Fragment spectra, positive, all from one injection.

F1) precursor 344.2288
89.0608	162
133.0871	318
134.0889	33
151.0990	17
152.9711	14
177.1120	106	C8H17O4+
195.1248	36
221.1372	40
239.1479	16
268.2462	10
283.1797	28
308.9299	10
309.1963	11
327.1390	16
327.2012	999	C14H31O8+ loss of NH3
328.2071	162
329.2063	22
344.2307	81	C14H34NO8+ precursor
Assignment: Likely heptaethylene glycol, OCCOCCOCCOCCOCCOCCOCCO (C14H30O8, [M+NH4]+). Likely class: Organooxygen compounds. A better scan would help confirm this. Estimated probability 0.89. Retention time: 2.3 min.
Ranked candidates for C14H30O8 [M+NH4]+: heptaethylene glycol, OCCOCCOCCOCCOCCOCCOCCO, p=0.89; something else, p=0.11

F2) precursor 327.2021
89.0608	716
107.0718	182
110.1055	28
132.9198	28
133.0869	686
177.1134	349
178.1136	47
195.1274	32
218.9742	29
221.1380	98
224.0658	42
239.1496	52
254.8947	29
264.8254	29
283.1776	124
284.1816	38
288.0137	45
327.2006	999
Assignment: Best ion formula, uncertain: C14H31O8+. A better scan would help confirm this. Retention time: 2.3 min.

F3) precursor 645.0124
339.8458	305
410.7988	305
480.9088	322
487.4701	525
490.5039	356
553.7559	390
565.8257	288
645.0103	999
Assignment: Reads as inorganic or metal-containing ion. Estimated probability 0.65. Retention time: 1.1 min.

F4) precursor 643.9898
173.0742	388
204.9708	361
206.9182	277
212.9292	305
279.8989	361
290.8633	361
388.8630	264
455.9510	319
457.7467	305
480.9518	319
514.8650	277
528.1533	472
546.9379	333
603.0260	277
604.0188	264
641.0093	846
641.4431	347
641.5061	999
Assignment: Reads as inorganic or metal-containing ion. Estimated probability 0.65. Retention time: 1.8 min.

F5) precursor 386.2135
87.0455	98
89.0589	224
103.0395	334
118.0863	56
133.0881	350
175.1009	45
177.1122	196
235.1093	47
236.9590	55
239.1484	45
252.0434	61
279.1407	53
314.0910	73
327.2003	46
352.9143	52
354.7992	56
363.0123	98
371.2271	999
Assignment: By mass alone: 118.0863 C5H12NO2+, 103.0395 C4H7O3+, 89.0589 C4H9O2+. Commonly read as 89.0589 (polyethylene glycol unit), though other structures fit. Retention time: 2.5 min.

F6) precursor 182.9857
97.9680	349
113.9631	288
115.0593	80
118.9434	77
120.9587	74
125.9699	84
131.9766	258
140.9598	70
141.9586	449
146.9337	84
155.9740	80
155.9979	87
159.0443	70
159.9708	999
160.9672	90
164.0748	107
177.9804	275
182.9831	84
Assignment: Reads as inorganic or metal-containing ion. Estimated probability 0.80. Retention time: 0.6 min.

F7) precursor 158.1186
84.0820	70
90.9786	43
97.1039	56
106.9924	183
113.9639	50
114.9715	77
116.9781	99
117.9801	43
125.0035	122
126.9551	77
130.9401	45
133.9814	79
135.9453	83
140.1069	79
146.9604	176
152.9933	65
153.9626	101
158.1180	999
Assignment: Best ion formula, uncertain: C8H16NO2+. A better scan would help confirm this. Retention time: 2.2 min.

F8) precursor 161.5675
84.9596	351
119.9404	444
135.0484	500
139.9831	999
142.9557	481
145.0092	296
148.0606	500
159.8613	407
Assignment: Reads as inorganic or metal-containing ion. Estimated probability 0.65. Retention time: 2.1 min.

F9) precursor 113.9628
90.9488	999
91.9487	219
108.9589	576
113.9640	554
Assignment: Likely iron adduct ion: FeC2H4NO+. A better scan would help confirm this. Estimated probability 0.91. Retention time: 2.2 min.

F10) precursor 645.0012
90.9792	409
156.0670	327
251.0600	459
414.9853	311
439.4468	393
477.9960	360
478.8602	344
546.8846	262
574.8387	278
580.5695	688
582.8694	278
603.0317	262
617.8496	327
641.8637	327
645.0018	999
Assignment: Reads as inorganic or metal-containing ion. Estimated probability 0.65. Retention time: 1.0 min.

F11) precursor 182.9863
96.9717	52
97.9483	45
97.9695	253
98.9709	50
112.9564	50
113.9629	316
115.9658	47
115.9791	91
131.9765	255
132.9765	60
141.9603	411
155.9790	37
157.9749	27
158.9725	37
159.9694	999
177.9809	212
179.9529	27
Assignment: Reads as inorganic or metal-containing ion. Estimated probability 0.80. Retention time: 1.2 min.

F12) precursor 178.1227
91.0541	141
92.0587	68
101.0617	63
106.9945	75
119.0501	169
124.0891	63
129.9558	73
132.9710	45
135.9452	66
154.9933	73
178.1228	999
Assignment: Best ion formula, uncertain: C11H16NO+. Retention time: 2.0 min.

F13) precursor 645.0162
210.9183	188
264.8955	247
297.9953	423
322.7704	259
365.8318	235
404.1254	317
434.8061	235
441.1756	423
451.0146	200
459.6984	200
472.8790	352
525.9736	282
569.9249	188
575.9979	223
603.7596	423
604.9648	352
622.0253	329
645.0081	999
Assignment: Reads as inorganic or metal-containing ion. Estimated probability 0.65. Retention time: 1.6 min.

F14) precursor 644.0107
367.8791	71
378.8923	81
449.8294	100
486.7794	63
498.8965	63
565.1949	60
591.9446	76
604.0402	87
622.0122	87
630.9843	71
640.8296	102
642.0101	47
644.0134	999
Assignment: Reads as inorganic or metal-containing ion. Estimated probability 0.65. Retention time: 1.8 min.

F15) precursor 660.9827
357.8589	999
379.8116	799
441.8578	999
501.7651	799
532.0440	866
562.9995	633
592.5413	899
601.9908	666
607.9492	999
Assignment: Reads as inorganic or metal-containing ion. Estimated probability 0.65. Retention time: 0.6 min.

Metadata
Organism: Homo sapiens
Mass spectrometer: maXis impact HD
Material: stool (fecal swab)
Extract: 90% ethanol-water
Method: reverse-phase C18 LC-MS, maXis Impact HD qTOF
Dataset: American Gut Phase 1 - Metabolomics
